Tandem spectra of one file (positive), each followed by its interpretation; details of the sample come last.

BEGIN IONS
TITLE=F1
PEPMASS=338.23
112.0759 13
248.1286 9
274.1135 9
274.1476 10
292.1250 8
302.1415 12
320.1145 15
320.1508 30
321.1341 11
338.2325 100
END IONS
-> Fragments with one fitting formula: 112.0759 C6H10NO+. Retention time: 4.6 min.

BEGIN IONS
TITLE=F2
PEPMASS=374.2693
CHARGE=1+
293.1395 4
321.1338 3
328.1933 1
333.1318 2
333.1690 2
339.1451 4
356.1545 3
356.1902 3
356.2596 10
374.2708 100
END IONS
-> Unassigned. Retention time: 5.9 min.

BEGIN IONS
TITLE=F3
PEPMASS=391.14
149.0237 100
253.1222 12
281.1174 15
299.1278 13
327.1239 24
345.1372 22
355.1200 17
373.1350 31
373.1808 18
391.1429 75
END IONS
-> Unknown. Retention time: 3.7 min.

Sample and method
Source given for the study: environmental samples
Mass spectrometer: Q Exactive
Study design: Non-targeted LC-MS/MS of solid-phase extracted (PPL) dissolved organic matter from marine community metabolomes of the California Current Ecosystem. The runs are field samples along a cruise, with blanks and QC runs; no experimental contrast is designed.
Run details: material: seawater dissolved organic matter; method: C18 reverse phase, positive ESI, Q Exactive; extract: PPL solid-phase extraction, methanol elution; latitude and longitude as deposited: 34.85 N, 121.48 W
Study: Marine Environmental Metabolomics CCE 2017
